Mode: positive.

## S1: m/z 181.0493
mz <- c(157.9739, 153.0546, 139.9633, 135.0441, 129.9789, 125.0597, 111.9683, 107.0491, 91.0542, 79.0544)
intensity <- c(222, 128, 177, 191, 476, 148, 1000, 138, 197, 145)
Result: Ion formula C9H9O4+; adduct and structure open. Much of the strong signal is not assigned to this ion. RT = 0.5 min

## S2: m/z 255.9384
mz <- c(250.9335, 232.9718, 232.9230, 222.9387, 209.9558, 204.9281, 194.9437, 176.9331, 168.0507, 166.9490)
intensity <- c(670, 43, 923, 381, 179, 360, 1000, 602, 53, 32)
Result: Likely inorganic or metal-containing ion. RT = 0.5 min

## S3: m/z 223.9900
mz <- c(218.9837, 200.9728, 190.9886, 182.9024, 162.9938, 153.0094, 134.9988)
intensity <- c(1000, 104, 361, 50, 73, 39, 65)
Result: Likely metal adduct ion. RT = 0.6 min

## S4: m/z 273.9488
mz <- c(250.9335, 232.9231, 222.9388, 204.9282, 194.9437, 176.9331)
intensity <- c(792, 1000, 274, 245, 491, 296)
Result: Likely inorganic or metal-containing ion. RT = 0.6 min

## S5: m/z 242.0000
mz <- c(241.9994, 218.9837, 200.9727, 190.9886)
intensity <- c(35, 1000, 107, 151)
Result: Likely inorganic or metal-containing ion. RT = 0.6 min

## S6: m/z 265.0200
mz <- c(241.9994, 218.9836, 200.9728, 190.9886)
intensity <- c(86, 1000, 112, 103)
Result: Likely inorganic or metal-containing ion. RT = 0.6 min

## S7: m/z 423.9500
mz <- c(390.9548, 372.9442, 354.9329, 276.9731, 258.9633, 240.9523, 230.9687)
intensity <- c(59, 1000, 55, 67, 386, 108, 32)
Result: Likely inorganic or metal-containing ion. RT = 0.6 min

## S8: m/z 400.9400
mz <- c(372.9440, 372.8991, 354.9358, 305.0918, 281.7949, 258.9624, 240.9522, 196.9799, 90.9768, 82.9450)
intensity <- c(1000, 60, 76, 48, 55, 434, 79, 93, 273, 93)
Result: Likely inorganic or metal-containing ion. RT = 0.6 min

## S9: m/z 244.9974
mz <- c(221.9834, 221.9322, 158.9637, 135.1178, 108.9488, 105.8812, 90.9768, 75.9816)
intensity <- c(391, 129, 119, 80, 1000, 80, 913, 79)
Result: Likely inorganic or metal-containing ion. RT = 0.6 min

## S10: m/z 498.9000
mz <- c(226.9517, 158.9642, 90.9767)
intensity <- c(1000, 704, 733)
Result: Probably not a sample metabolite as such: salt cluster ion, C7H3O10F6Na6+. RT = 0.6 min

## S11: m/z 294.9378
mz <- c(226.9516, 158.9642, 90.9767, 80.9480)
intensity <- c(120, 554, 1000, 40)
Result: Likely inorganic or metal-containing ion. RT = 0.6 min

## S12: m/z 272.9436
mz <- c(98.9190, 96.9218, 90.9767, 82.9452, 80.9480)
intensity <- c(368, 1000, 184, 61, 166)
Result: Likely inorganic or metal-containing ion. RT = 0.6 min

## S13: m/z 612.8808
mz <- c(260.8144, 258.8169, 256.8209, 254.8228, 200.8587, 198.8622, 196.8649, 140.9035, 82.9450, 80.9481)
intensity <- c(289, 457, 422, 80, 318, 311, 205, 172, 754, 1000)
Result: Likely inorganic or metal-containing ion. RT = 0.6 min

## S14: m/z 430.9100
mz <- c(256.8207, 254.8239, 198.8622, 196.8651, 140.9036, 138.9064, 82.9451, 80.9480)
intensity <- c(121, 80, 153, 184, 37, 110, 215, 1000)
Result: Likely inorganic or metal-containing ion. RT = 0.6 min

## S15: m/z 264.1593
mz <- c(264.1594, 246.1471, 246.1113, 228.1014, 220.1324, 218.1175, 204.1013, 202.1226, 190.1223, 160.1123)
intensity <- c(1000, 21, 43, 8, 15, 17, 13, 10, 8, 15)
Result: Ion formula C15H22NO3+; adduct and structure open. RT = 0.7 min

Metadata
Source given for the study: environmental samples
Mass spectrometer: Q Exactive
Study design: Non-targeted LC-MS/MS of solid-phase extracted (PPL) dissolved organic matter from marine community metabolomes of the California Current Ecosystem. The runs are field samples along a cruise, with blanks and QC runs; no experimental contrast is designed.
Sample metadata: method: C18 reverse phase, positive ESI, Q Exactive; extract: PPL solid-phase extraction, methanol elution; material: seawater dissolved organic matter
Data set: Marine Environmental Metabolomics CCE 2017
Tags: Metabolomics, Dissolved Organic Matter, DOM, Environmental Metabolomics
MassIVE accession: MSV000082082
